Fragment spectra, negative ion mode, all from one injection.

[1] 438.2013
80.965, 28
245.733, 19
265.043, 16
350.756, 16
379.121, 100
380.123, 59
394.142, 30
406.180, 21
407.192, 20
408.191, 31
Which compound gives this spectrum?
The ion is C26H29O6-. The selected precursor is its M+1 isotope peak. The spectrum may be mixed. Elutes at 5.3 min. Energy setting: 30.

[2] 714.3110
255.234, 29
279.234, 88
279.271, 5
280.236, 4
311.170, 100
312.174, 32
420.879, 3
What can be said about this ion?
Formula candidates: C44H44NO8- 0.10. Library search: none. The spectrum may be mixed. Elutes at 5.5 min. Energy setting: 30.

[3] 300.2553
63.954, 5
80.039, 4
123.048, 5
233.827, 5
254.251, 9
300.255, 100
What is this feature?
The ion is C17H34NO3-. Elutes at 5.6 min. Energy setting: 30.

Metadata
MS platform: Thermo Orbitrap Exploris 120
Treatment: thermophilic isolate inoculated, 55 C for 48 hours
Method: negative ion mode
Strain: isolate FR1
Group: thermophile
Material: sterilized milk culture
Sample: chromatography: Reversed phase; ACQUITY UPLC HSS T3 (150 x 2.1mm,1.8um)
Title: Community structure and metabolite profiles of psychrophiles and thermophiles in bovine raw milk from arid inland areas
